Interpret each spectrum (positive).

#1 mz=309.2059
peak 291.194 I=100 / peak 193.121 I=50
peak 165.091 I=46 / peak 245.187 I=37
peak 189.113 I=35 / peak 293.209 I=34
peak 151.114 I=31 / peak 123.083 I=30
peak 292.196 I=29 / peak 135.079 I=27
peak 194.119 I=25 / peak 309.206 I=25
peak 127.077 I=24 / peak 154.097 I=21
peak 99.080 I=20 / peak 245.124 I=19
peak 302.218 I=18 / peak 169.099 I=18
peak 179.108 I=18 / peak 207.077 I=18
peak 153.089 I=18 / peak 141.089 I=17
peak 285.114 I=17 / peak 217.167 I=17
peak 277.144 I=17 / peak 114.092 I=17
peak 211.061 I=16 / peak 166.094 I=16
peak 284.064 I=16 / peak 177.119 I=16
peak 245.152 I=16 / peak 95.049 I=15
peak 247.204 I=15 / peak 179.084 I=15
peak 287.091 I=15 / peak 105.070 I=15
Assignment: Neutral losses: H2O to 291.194. Ion formula C18H29O4+; adduct and structure open. Elutes at 6.2 min.

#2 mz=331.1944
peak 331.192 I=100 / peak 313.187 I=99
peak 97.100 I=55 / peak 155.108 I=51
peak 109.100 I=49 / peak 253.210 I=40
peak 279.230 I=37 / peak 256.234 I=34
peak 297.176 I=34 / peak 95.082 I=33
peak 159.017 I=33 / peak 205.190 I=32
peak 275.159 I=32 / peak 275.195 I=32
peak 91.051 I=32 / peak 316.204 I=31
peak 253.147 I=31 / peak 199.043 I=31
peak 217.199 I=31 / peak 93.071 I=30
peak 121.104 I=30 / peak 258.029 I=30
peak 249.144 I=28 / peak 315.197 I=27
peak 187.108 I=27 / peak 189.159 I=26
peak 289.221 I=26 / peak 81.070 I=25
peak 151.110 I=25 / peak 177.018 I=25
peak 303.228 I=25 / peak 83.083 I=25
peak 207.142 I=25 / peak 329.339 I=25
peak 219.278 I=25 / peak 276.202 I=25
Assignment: Neutral losses: C6H6 to 253.147. By mass alone: 155.108 C9H15O2+, 97.100 C7H13+, 93.071 C7H9+, 81.070 C6H9+. Elutes at 6.0 min.

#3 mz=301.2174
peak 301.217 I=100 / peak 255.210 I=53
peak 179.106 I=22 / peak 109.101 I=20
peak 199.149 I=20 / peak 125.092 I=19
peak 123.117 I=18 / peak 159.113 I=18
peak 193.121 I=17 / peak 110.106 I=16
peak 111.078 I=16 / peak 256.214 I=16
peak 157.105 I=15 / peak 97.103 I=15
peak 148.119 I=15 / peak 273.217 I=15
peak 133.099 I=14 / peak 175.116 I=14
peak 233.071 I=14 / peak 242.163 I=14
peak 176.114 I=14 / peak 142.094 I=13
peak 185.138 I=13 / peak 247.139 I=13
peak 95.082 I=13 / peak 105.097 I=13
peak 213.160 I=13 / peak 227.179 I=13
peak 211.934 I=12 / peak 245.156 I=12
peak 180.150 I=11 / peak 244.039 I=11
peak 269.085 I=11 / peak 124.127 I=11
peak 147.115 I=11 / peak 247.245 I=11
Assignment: Neutral losses: C4H8 to 245.156. Fragment formulas: 255.210 C19H27+, 227.179 C17H23+, 179.106 C11H15O2+, 123.117 C9H15+, 109.101 C8H13+. Ion formula probably C20H29O2+. Some main peaks are unassigned, so the spectrum may be mixed. Elutes at 6.2 min.

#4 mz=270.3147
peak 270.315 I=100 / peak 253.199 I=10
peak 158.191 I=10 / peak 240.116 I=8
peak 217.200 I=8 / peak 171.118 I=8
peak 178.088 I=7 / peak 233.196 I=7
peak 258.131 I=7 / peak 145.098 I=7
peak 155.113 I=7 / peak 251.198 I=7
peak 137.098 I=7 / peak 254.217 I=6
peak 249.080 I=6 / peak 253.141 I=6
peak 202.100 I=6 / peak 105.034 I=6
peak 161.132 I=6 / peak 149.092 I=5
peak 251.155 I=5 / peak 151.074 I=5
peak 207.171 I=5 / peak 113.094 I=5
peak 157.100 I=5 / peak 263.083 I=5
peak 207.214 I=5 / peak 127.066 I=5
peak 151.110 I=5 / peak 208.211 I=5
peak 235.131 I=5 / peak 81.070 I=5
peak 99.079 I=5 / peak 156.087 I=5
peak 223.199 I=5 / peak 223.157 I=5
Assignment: Ion formula probably C18H40N+. A better scan would help confirm this. Elutes at 5.8 min.

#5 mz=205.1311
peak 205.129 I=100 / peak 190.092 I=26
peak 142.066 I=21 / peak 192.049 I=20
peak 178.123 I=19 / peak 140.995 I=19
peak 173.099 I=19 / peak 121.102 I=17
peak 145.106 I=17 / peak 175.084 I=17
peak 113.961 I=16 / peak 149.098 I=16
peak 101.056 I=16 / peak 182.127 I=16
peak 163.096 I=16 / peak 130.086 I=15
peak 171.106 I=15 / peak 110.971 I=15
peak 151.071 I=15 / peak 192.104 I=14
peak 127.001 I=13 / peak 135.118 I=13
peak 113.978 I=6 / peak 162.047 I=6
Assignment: By mass alone: 135.118 C10H15+. Elutes at 5.8 min.

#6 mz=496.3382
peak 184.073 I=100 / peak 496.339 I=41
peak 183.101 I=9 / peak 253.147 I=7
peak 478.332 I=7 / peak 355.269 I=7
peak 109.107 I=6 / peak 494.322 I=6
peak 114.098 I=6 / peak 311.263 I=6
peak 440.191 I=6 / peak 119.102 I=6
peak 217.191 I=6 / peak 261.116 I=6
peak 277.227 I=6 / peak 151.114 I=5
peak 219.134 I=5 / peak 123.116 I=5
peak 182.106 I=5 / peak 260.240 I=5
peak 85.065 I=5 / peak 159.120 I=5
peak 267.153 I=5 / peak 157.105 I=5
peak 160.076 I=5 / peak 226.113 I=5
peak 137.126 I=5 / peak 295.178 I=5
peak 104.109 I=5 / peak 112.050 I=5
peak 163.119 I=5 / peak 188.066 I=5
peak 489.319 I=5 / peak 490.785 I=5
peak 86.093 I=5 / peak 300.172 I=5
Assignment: Ion formula probably C24H51NO7P+. Elutes at 6.0 min.

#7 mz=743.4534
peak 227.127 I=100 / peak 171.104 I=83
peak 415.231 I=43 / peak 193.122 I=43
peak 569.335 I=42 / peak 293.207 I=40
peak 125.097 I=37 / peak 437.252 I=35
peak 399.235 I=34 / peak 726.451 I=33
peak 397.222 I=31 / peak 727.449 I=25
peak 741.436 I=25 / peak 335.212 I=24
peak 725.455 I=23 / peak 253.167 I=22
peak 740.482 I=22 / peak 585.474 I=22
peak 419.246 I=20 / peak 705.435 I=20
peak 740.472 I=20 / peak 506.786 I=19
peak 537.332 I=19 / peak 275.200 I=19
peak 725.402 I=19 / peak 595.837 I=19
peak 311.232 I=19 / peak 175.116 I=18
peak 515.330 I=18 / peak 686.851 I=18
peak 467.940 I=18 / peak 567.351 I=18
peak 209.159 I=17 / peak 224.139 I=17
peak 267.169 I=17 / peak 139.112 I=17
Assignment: By mass alone: 139.112 C9H15O+, 125.097 C8H13O+. Elutes at 6.2 min.

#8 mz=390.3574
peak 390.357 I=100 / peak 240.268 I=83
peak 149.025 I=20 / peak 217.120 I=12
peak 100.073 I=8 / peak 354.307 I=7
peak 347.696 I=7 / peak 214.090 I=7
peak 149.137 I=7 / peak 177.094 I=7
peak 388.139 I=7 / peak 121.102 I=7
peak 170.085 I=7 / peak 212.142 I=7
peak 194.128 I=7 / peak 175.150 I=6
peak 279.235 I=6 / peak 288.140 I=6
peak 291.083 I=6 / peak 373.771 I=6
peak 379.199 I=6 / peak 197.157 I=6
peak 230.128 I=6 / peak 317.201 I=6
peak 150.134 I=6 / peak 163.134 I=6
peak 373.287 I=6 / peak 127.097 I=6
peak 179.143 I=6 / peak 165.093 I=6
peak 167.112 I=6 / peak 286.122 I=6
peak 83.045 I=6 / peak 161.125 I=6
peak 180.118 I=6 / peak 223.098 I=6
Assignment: By mass alone: 121.102 C9H13+. Elutes at 5.7 min.

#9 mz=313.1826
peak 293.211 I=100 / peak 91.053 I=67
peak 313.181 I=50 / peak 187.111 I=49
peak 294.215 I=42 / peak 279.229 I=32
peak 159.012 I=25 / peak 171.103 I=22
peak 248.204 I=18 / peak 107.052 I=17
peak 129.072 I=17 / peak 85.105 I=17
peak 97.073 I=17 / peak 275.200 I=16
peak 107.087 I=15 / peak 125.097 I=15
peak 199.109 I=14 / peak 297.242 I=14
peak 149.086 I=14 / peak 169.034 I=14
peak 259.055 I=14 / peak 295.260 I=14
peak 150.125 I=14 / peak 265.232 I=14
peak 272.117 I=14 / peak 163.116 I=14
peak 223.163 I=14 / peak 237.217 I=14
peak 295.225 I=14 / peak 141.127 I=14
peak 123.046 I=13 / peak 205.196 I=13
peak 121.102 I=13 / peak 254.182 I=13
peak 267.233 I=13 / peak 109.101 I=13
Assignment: Ion formula probably C20H25O3+. The call may need more than this one scan. Some main peaks are unassigned, so the spectrum may be mixed. Elutes at 6.0 min.

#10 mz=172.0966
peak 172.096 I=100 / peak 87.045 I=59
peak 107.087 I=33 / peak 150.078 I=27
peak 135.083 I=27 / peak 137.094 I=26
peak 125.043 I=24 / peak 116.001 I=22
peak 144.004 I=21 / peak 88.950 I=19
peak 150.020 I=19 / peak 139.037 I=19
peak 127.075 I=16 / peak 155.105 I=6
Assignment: Neutral losses: CH3NO to 127.075. Ion formula probably C8H14NO3+. A better scan would help confirm this. Elutes at 6.0 min.

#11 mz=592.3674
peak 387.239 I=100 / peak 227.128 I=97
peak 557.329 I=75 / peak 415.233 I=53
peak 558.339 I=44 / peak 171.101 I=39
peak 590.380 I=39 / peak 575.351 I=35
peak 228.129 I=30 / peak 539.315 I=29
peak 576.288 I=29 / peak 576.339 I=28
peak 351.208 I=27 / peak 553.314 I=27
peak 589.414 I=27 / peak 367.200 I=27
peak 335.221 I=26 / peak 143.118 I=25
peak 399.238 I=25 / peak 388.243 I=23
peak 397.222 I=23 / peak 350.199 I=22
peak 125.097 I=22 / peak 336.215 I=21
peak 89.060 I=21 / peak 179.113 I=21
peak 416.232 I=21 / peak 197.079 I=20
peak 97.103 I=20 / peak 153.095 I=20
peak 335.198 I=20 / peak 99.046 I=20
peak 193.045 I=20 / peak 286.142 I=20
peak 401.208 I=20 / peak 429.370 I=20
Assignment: Neutral losses: H2O + NH3 to 557.329. By mass alone: 143.118 C7H15N2O+, 125.097 C8H13O+, 89.060 C4H9O2+. Commonly read as 89.060 (polyethylene glycol unit), though other structures fit. Elutes at 5.5 min.

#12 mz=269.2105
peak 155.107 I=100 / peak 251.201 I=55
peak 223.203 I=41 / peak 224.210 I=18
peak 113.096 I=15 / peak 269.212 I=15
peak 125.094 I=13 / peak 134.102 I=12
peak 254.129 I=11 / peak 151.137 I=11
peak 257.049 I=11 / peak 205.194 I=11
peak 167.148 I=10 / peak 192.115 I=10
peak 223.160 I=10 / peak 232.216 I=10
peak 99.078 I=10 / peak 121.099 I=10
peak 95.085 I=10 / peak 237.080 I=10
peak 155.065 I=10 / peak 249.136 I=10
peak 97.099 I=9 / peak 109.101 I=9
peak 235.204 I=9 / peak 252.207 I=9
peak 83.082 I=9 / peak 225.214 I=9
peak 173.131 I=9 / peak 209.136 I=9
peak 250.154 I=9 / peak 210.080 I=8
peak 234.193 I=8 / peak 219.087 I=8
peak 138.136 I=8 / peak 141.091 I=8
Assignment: Neutral losses: CH2O2 to 223.203, CH2O2 + H2O to 205.194. Ion formula probably C16H29O3+. Elutes at 6.0 min.

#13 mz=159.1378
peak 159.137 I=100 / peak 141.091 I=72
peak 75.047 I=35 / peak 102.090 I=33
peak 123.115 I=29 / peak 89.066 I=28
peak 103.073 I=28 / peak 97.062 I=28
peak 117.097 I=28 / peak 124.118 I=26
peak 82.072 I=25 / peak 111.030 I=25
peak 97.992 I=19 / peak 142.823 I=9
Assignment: Ion formula C9H19O2+; adduct and structure open. A better scan would help confirm this. Some main peaks are unassigned, so the spectrum may be mixed. Elutes at 5.4 min.

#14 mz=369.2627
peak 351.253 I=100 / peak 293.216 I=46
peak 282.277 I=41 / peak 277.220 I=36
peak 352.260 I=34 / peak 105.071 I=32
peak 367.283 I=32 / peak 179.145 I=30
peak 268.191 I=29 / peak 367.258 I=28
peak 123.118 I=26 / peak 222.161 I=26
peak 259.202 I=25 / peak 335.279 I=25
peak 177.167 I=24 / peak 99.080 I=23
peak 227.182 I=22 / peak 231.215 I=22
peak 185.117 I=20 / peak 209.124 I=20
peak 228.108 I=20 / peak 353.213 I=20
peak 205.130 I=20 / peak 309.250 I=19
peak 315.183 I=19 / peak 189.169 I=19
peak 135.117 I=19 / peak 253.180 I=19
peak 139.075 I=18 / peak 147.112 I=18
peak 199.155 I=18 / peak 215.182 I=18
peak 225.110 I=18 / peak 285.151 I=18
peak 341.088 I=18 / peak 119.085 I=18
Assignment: Ion formula C21H37O5+; adduct and structure open. A better scan would help confirm this. Some main peaks are unassigned, so the spectrum may be mixed. Elutes at 6.0 min.

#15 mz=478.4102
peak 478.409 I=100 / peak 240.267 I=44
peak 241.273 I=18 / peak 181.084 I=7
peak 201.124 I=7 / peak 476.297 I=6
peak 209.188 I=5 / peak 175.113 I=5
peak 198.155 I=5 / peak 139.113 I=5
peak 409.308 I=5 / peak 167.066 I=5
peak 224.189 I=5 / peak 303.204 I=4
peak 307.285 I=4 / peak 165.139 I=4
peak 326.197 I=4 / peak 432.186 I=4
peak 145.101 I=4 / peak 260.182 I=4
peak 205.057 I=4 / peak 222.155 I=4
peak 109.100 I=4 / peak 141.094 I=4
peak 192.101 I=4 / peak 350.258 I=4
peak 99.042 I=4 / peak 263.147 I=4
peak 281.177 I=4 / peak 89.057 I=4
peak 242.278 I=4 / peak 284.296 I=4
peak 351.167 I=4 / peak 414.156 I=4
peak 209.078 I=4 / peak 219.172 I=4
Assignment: By mass alone: 165.139 C10H17N2+, 145.101 C11H13+, 139.113 C9H15O+. Elutes at 5.7 min.

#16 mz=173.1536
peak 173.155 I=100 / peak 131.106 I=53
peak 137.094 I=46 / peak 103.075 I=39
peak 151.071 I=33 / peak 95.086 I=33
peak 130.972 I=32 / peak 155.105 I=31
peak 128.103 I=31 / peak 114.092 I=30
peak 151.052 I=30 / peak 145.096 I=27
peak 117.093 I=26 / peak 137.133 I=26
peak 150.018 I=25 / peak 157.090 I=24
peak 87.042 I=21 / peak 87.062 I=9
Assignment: Neutral losses: C3H6 to 131.106. By mass alone: 114.092 C6H12NO+. Elutes at 5.8 min.

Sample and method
Listed for the study as a whole: Homo sapiens, environmental samples
Instrument: maXis
Preparation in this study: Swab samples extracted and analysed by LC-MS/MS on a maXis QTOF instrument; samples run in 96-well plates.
Material: house floor surface
Study: Amazon skin and environmental samples
Tags: Amazon, skin, environment
Repository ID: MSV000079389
